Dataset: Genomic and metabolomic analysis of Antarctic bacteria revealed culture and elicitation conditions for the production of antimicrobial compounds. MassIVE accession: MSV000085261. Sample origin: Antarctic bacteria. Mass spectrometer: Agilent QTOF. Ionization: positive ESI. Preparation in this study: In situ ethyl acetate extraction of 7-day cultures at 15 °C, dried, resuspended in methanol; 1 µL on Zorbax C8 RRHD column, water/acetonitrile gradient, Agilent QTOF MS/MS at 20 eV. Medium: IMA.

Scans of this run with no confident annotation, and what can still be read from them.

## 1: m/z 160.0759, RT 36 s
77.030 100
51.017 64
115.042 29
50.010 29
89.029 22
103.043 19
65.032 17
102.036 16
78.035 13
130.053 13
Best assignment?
Ion formula probably C10H10NO+. Much of the strong signal is not assigned to this ion.

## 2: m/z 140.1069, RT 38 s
53.037 100 C4H5+ (C4H9NO lost)
55.934 85
50.016 66
55.040 54
68.980 48
63.022 46 C5H3+ (C3H11NO lost)
67.931 40
57.934 36
80.047 28
52.941 12
Which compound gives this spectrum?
C8H14NO+; most likely C8H13NO as [M+H]+. No structure assigned.

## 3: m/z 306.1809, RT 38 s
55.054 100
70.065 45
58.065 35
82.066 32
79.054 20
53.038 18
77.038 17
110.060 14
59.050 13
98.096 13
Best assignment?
Small ions: 98.096 C6H12N+, 82.066 C5H8N+, 79.054 C6H7+, 70.065 C4H8N+, 59.050 C3H7O+, 58.065 C3H8N+, 55.054 C4H7+. Commonly read as 70.065 (proline immonium), though other structures fit. Tentative formulas, best first: C16H24N3O3+ (score 0.39, explains 91%); C21H24NO+ (score 0.20, explains 91%).

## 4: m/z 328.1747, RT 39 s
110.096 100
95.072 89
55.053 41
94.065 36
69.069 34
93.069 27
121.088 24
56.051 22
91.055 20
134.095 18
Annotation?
Small ions: 94.065 C6H8N+, 69.069 C5H9+, 56.051 C3H6N+, 55.053 C4H7+.

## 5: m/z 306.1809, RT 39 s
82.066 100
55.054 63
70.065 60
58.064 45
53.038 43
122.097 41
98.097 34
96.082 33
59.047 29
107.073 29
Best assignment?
Small ions: 122.097 C8H12N+, 98.097 C6H12N+, 82.066 C5H8N+, 70.065 C4H8N+, 59.047 C3H7O+, 58.064 C3H8N+, 55.054 C4H7+. Commonly read as 70.065 (proline immonium), though other structures fit. Tentative formulas, best first: C16H24N3O3+ (score 0.29, explains 76%); C21H24NO+ (score 0.19, explains 73%).

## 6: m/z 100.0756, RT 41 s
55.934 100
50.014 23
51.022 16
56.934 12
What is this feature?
Ion formula probably C5H10NO+. Much of the strong signal is not assigned to this ion.

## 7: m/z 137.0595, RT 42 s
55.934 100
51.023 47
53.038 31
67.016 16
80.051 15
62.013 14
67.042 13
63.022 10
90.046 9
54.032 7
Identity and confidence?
Ion formula probably C8H9O2+. Much of the strong signal is not assigned to this ion.

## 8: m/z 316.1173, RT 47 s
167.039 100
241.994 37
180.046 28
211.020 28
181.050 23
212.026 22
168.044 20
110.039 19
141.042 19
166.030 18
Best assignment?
Ion formula probably C17H18NO5+. A better scan would help confirm this. Much of the strong signal is not assigned to this ion.

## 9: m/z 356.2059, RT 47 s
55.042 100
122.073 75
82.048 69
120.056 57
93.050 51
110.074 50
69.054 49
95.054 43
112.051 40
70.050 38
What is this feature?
Unknown.

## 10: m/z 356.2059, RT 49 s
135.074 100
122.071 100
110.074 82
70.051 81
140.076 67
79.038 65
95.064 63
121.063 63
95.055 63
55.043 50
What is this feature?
Small ions: 79.038 C2H7O3+.

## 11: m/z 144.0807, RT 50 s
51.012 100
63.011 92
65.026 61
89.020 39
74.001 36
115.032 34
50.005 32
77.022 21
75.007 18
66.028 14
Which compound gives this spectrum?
Ion formula C10H10N+; adduct and structure open. A better scan would help confirm this. Much of the strong signal is not assigned to this ion.

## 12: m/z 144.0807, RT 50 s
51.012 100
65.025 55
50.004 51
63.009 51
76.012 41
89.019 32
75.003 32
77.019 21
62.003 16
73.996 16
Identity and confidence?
Ion formula C10H10N+; adduct and structure open. A better scan would help confirm this. Much of the strong signal is not assigned to this ion.

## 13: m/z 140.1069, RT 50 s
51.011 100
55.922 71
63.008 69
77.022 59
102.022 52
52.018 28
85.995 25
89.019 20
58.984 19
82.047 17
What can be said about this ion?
Ion formula probably C8H14NO+. This ion alone may not settle the call. Much of the strong signal is not assigned to this ion.

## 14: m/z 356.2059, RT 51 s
110.096 100 C7H12N+
121.088 44
77.039 39 C6H5+
122.096 31 C8H12N+
134.097 31 C9H12N+
95.072 26
107.072 25
93.071 24 C7H9+
69.069 21 C5H9+
108.081 20 C7H10N+
Best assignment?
Ion formula probably C18H30NO6+. This spectrum alone may not be enough to confirm it.
Structure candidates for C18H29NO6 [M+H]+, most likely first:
- C=C(CCCCC(=O)O)C(=C)CC(=O)OC(CC(=O)[O-])C[N+](C)(C)C, p=11%
- none of these, p=89%

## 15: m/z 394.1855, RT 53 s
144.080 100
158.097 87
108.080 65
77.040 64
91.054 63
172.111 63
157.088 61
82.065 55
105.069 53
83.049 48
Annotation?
Small ions: 82.065 C5H8N+.

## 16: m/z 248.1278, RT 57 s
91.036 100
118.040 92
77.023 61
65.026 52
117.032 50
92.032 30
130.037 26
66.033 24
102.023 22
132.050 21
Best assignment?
Small ions: 77.023 C2H5O3+.

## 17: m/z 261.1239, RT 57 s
70.051 100
77.023 94 C2H5O3+
91.034 37
107.027 34
79.038 23 C2H7O3+
55.007 20
51.012 17
65.026 12
68.035 9
98.038 8
Which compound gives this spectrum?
C14H17N2O3+; most likely C14H16N2O3 as [M+H]+. No structure assigned. A better scan would help confirm this.

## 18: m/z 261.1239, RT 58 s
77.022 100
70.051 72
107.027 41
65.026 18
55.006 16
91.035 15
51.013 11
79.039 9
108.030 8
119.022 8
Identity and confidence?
Ion formula C14H17N2O3+; adduct and structure open. A better scan would help confirm this.

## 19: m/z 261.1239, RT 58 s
77.023 100 C2H5O3+
70.051 92
107.027 23
51.012 21
53.028 16
55.008 13
91.037 10
65.025 10
68.036 9
116.024 7
Annotation?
C14H17N2O3+; most likely C14H16N2O3 as [M+H]+. No structure assigned. A better scan would help confirm this.

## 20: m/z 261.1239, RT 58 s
77.023 100 C2H5O3+
70.051 55
91.036 55
51.012 18
65.026 17
53.028 16
107.028 13
68.036 12
55.007 10
56.931 10
What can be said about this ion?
C14H17N2O3+; most likely C14H16N2O3 as [M+H]+. No structure assigned. A better scan would help confirm this.

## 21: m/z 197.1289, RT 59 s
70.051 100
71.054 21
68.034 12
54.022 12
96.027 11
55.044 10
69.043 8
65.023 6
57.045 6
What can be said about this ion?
Ion formula probably C10H17N2O2+. A better scan would help confirm this. Much of the strong signal is not assigned to this ion.

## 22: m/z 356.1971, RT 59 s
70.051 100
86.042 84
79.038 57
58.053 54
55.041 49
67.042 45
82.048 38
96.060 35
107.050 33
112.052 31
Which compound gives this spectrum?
Small ions: 79.038 C2H7O3+.

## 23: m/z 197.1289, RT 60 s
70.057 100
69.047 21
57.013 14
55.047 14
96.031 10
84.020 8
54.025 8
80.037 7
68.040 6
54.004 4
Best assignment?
Ion formula probably C10H17N2O2+. A better scan would help confirm this. Much of the strong signal is not assigned to this ion.

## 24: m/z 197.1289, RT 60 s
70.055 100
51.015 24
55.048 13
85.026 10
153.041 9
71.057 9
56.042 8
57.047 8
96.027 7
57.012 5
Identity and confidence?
Ion formula probably C10H17N2O2+. A better scan would help confirm this. Much of the strong signal is not assigned to this ion.

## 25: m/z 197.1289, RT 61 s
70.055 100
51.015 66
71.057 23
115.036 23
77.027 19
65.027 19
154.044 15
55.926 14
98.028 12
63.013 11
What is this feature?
Ion formula probably C10H17N2O2+. A better scan would help confirm this. Much of the strong signal is not assigned to this ion.

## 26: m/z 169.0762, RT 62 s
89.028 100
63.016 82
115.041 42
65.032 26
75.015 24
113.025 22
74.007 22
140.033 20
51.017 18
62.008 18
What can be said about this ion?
Ion formula C11H9N2+; adduct and structure open. A better scan would help confirm this. Much of the strong signal is not assigned to this ion.

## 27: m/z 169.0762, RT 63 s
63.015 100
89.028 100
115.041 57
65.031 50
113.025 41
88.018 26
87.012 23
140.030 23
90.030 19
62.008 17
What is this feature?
Ion formula C11H9N2+; adduct and structure open. A better scan would help confirm this. Much of the strong signal is not assigned to this ion.

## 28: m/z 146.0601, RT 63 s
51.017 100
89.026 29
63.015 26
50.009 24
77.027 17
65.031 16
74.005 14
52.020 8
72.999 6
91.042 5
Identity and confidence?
Ion formula C9H8NO+; adduct and structure open. Much of the strong signal is not assigned to this ion.

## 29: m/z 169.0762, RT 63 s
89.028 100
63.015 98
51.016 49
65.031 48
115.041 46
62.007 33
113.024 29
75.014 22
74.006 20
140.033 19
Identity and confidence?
Ion formula C11H9N2+; adduct and structure open. A better scan would help confirm this. Much of the strong signal is not assigned to this ion.

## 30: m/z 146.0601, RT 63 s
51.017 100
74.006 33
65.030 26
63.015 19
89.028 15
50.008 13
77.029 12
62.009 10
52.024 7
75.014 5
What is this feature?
Ion formula C9H8NO+; adduct and structure open. Much of the strong signal is not assigned to this ion.

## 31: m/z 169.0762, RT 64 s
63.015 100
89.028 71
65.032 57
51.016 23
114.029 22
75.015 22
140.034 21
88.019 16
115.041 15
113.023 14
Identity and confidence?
Ion formula C11H9N2+; adduct and structure open. A better scan would help confirm this. Much of the strong signal is not assigned to this ion.

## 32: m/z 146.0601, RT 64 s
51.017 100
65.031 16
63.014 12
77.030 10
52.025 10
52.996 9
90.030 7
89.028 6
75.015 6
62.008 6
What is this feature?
Ion formula C9H8NO+; adduct and structure open. Much of the strong signal is not assigned to this ion.

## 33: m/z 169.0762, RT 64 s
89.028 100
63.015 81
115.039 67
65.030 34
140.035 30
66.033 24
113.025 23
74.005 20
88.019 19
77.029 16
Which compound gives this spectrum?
Ion formula C11H9N2+; adduct and structure open. A better scan would help confirm this. Much of the strong signal is not assigned to this ion.

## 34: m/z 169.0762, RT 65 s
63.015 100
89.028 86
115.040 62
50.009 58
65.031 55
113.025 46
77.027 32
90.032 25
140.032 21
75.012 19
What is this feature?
Ion formula C11H9N2+; adduct and structure open. A better scan would help confirm this. Much of the strong signal is not assigned to this ion.
